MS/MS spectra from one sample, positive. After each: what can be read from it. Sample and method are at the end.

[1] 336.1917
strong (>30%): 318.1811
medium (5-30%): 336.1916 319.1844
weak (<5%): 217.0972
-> C17H26N3O4+; most likely C17H25N3O4 as [M+H]+. No structure assigned. Estimated probability 0.74. Observed at 3.8 min.
Assigned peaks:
  318.1811 C17H24N3O3+ loss of H2O
  336.1916 C17H26N3O4+ precursor

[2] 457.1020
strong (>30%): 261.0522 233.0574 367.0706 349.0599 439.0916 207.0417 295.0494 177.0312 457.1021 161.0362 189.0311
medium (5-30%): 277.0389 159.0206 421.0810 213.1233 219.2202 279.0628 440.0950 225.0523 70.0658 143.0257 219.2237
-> Losses from the precursor: H2O to 439.0916, 2 H2O to 421.0810, C6H10O5 to 295.0494, C6H12O6 to 277.0389. Low-mass fragments fit 70.0658 C4H8N+. Observed at 1.9 min.

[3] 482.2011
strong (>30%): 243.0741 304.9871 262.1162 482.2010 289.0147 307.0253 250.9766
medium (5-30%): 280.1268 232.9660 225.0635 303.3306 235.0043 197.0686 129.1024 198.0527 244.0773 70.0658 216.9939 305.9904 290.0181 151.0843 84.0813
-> C22H29N5NaO6+; most likely C22H29N5O6 as [M+Na]+. No structure assigned. This ion alone may not settle the call. Estimated probability 0.82. Observed at 3.8 min.
Assigned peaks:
  70.0658 C4H8N+
  84.0813 C5H10N+
  129.1024 C6H13N2O+
  151.0843 C6H12N2NaO+
  197.0686 C10H10N2NaO+
  198.0527 C10H9NNaO2+
  225.0635 C11H10N2NaO2+
  482.2010 C22H29N5NaO6+ precursor

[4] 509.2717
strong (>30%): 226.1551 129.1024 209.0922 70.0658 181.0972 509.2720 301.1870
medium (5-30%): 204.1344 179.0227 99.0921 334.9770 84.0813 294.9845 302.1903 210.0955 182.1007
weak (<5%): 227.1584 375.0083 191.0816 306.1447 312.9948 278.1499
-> Low-mass fragments fit 129.1024 C6H13N2O+, 99.0921 C5H11N2+, 84.0813 C5H10N+, 70.0658 C4H8N+. Often a marker: 70.0658 (proline immonium); isomers are possible. Tentative formulas, best first: C23H37N6O7+, score 0.24. Observed at 2.3 min.

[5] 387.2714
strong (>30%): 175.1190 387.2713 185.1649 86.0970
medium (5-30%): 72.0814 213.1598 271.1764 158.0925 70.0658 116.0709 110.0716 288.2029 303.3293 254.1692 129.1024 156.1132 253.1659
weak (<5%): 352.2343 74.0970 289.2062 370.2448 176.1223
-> Tentatively VIR, CCC(C)C(NC(=O)C(N)C(C)C)C(=O)NC(CCCN=C(N)N)C(=O)O or a related isomer (C17H34N6O4, [M+H]+). Class: Polypeptides. Estimated probability 0.52. Observed at 3.3 min.
Assigned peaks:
  70.0658 C4H8N+
  72.0814 C4H10N+
  74.0970 C4H12N+
  86.0970 C5H12N+
  110.0716 C5H8N3+
  116.0709 C5H10NO2+
  129.1024 C6H13N2O+
  156.1132 C7H14N3O+
  158.0925 C6H12N3O2+
  175.1190 C6H15N4O2+
  185.1649 C10H21N2O+
  213.1598 C11H21N2O2+
  253.1659 C12H21N4O2+
  271.1764 C12H23N4O3+
  288.2029 C12H26N5O3+ loss of C5H9NO
  352.2343 C17H30N5O3+ loss of H2O + NH3
  370.2448 C17H32N5O4+ loss of NH3
  387.2713 C17H35N6O4+ precursor
Possible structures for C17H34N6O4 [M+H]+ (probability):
  VIR, CCC(C)C(NC(=O)C(N)C(C)C)C(=O)NC(CCCN=C(N)N)C(=O)O 0.09
  valylleucylarginine, CC(C)CC(NC(=O)C(N)C(C)C)C(=O)NC(CCCN=C(N)N)C(=O)O 0.09
  none of these 0.82

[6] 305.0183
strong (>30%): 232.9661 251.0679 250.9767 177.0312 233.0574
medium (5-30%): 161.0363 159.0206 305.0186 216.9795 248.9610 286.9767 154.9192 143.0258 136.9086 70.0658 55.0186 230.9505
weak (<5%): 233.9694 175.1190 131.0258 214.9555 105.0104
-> Low-mass fragments fit 70.0658 C4H8N+, 55.0186 C3H3O+. Observed at 1.6 min.

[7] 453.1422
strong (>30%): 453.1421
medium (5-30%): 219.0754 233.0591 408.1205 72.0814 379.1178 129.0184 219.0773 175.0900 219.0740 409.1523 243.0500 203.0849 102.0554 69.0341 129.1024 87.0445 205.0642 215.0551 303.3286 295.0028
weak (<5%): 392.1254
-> Low-mass fragments fit 129.1024 C6H13N2O+, 102.0554 C4H8NO2+, 87.0445 C4H7O2+, 72.0814 C4H10N+, 69.0341 C4H5O+. Observed at 3.6 min.

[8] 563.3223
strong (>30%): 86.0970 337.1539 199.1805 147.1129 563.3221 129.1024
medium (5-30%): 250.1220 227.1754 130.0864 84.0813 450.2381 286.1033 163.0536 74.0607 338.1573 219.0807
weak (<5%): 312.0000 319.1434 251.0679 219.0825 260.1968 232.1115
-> Tentative composition C24H47N6O7S+. Estimated probability 0.58. Observed at 4.6 min.
Assigned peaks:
  74.0607 C3H8NO+
  84.0813 C5H10N+
  86.0970 C5H12N+
  129.1024 C6H13N2O+
  130.0864 C6H12NO2+
  147.1129 C6H15N2O2+
  163.0536 C5H11N2O2S+
  199.1805 C11H23N2O+
  227.1754 C12H23N2O2+
  232.1115 C9H18N3O2S+
  260.1968 C12H26N3O3+
  286.1033 C11H16N3O6+
  319.1434 C12H23N4O4S+
  337.1539 C12H25N4O5S+
  450.2381 C18H36N5O6S+
  563.3221 C24H47N6O7S+ precursor
Possible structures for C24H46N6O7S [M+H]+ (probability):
  CCC(C)C(N)C(=O)NC(CO)C(=O)NC(C(=O)NC(CS)C(=O)NC(CCCCN)C(=O)O)C(C)CC (in silico) 0.11
  none of these 0.89

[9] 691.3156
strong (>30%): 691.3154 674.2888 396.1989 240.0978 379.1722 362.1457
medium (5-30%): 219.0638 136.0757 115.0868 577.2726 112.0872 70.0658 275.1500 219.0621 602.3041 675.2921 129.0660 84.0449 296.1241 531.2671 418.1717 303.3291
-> Tentative composition C29H43N10O10+. Estimated probability 0.58. Observed at 2.8 min.
Assigned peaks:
  70.0658 C4H8N+
  84.0449 C4H6NO+
  112.0872 C5H10N3+
  115.0868 C5H11N2O+
  129.0660 C5H9N2O2+
  136.0757 C8H10NO+
  219.0621 C7H11N2O6+
  219.0638 C8H7N6O2+
  240.0978 C10H14N3O4+
  296.1241 C13H18N3O5+
  674.2888 C29H40N9O10+ loss of NH3
  691.3154 C29H43N10O10+ precursor

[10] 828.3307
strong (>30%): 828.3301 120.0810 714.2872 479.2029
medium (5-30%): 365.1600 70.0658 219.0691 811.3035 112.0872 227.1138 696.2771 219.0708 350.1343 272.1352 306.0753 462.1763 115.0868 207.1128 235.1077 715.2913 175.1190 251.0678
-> Low-mass fragments fit 120.0810 C8H10N+, 115.0868 C5H11N2O+, 112.0872 C5H10N3+, 70.0658 C4H8N+. Often a marker: 120.0810 (phenylalanine immonium), 70.0658 (proline immonium); isomers are possible. Observed at 3.3 min.

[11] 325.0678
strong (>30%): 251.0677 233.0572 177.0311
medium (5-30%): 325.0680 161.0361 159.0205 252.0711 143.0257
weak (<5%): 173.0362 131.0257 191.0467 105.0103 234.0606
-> Losses from the precursor: C2H2O3 to 251.0677. Tentative formulas, best first: C11H18O9P+, score 0.77; C13H18KO7+, score 0.11. The first would be C11H17O9P as [M+H]+. Assuming C11H18O9P+: fragments: 251.0677 C9H16O6P+, 233.0572 C9H14O5P+, 177.0311 C6H10O4P+, 173.0362 C7H10O3P+, 161.0361 C6H10O3P+, 159.0205 C6H8O3P+. Observed at 1.5 min.

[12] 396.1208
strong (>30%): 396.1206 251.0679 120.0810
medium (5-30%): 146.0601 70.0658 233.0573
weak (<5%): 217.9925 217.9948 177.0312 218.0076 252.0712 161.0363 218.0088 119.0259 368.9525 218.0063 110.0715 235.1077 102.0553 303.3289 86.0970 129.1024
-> Low-mass fragments fit 120.0810 C8H10N+, 70.0658 C4H8N+. Often a marker: 120.0810 (phenylalanine immonium); isomers are possible. Observed at 4.5 min.

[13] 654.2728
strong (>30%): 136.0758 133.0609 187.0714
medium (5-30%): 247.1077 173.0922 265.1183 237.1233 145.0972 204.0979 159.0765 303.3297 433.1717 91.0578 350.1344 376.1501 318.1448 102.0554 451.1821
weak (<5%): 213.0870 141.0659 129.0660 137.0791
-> Low-mass fragments fit 173.0922 C7H13N2O3+, 159.0765 C6H11N2O3+, 145.0972 C6H13N2O2+, 102.0554 C4H8NO2+. Tentative formulas, best first: C26H44N3O16+, score 0.18. Observed at 2.9 min.

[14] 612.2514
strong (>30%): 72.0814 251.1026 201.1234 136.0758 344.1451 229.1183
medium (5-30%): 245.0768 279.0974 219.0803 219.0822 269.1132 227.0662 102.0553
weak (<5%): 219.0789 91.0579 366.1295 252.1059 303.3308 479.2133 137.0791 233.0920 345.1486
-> Tentative composition C26H38N5O12+. Estimated probability 0.58. Observed at 3.7 min.
Assigned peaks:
  72.0814 C4H10N+
  102.0553 C4H8NO2+
  136.0758 C8H10NO+
  201.1234 C9H17N2O3+
  219.0803 C16H11O+
  227.0662 C9H11N2O5+
  229.1183 C10H17N2O4+
  245.0768 C9H13N2O6+
  251.1026 C12H15N2O4+
  269.1132 C12H17N2O5+
  279.0974 C13H15N2O5+
  344.1451 C14H22N3O7+
  366.1295 C16H20N3O7+

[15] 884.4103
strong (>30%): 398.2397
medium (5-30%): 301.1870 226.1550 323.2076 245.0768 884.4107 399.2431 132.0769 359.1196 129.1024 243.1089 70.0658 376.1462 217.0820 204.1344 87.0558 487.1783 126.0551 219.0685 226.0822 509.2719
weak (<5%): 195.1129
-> Low-mass fragments fit 129.1024 C6H13N2O+, 126.0551 C6H8NO2+, 87.0558 C3H7N2O+, 70.0658 C4H8N+. Observed at 2.0 min.

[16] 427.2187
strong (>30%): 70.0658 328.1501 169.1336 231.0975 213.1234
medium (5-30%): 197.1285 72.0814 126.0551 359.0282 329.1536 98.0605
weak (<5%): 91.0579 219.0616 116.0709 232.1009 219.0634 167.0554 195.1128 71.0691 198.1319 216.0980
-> C19H31N4O7+; most likely C19H30N4O7 as [M+H]+. No structure assigned. Estimated probability 0.84. Observed at 2.4 min.
Assigned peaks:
  70.0658 C4H8N+
  72.0814 C4H10N+
  98.0605 C5H8NO+
  126.0551 C6H8NO2+
  169.1336 C9H17N2O+
  197.1285 C10H17N2O2+
  213.1234 C10H17N2O3+
  231.0975 C9H15N2O5+
  328.1501 C14H22N3O6+ loss of C5H9NO
Possible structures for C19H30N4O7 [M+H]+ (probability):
  CC(C)C(N)C(=O)N1CCCC1C(=O)N1CCCC1C(=O)NC(CC(=O)O)C(=O)O (in silico) 0.05
  Asp-Val-Pro-Pro, CC(C)C(NC(=O)C(N)CC(=O)O)C(=O)N1CCCC1C(=O)N1CCCC1C(=O)O 0.04
  CC(C)C(N)C(=O)NC(CC(=O)O)C(=O)N1CCCC1C(=O)N1CCCC1C(=O)O (in silico) 0.03
  none of these 0.88

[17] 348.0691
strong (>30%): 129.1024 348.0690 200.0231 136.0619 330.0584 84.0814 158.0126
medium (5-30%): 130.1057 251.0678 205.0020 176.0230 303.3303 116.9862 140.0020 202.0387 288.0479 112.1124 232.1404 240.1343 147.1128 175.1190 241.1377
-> Losses from the precursor: C2H4O2 to 288.0479. Low-mass fragments fit 147.1128 C6H15N2O2+, 129.1024 C6H13N2O+, 112.1124 C7H14N+, 84.0814 C5H10N+. Often a marker: 84.0814 (lysine or pipecolate immonium); isomers are possible. Tentative formulas, best first: C10H15N5O7P+, score 0.09. Observed at 1.4 min.

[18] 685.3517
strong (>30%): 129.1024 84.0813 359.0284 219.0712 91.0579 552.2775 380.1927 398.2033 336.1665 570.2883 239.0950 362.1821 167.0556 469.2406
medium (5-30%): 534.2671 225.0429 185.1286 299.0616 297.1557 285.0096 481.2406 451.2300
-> Low-mass fragments fit 129.1024 C6H13N2O+, 84.0813 C5H10N+. Often a marker: 84.0813 (lysine or pipecolate immonium); isomers are possible. Observed at 3.5 min.

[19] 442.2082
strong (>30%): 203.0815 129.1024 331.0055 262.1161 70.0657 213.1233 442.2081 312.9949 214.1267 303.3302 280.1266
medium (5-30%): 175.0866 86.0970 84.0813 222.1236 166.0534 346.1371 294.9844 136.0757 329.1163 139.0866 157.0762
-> Tentative composition C22H28N5O5+. This ion alone may not settle the call. Estimated probability 0.89. Observed at 4.0 min.
Assigned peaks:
  70.0657 C4H8N+
  84.0813 C5H10N+
  86.0970 C5H12N+
  129.1024 C6H13N2O+
  136.0757 C8H10NO+
  139.0866 C7H11N2O+
  157.0762 C10H9N2+
  166.0534 C11H6N2+•
  175.0866 C10H11N2O+
  203.0815 C11H11N2O2+
  213.1233 C10H17N2O3+
  222.1236 C11H16N3O2+
  262.1161 C8H16N5O5+
  329.1163 C20H15N3O2+•
  442.2081 C22H28N5O5+ precursor

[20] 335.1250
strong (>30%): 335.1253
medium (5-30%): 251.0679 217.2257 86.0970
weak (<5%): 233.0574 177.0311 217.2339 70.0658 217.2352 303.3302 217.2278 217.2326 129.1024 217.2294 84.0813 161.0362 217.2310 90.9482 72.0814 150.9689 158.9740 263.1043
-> Low-mass fragments fit 129.1024 C6H13N2O+, 86.0970 C5H12N+, 84.0813 C5H10N+, 72.0814 C4H10N+, 70.0658 C4H8N+. Often a marker: 86.0970 (leucine or isoleucine immonium), 84.0813 (lysine or pipecolate immonium), 70.0658 (proline immonium); isomers are possible. Observed at 1.9 min.

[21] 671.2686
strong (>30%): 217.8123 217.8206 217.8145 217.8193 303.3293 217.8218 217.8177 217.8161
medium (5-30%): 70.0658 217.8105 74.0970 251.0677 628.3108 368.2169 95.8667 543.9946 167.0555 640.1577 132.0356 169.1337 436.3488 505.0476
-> Low-mass fragments fit 74.0970 C4H12N+, 70.0658 C4H8N+. Often a marker: 70.0658 (proline immonium); isomers are possible. Observed at 4.0 min.

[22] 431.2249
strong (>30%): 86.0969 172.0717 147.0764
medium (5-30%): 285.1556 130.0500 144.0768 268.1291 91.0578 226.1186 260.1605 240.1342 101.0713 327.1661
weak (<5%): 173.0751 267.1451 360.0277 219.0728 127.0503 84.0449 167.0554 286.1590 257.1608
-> Tentative composition C17H31N6O7+. Estimated probability 0.86. Observed at 2.6 min.
Assigned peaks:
  86.0969 C5H12N+
  101.0713 C4H9N2O+
  130.0500 C5H8NO3+
  144.0768 C5H10N3O2+
  147.0764 C5H11N2O3+
  172.0717 C6H10N3O3+
  226.1186 C10H16N3O3+
  240.1342 C11H18N3O3+
  260.1605 C11H22N3O4+
  268.1291 C12H18N3O4+
  285.1556 C12H21N4O4+
  327.1661 C14H23N4O5+

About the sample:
Source: Vipera
Mass spectrometer: Q Exactive HF
Preparation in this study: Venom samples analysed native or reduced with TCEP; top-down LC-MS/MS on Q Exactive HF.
Run details: material: venom; treatment: reduced with TCEP
Dataset: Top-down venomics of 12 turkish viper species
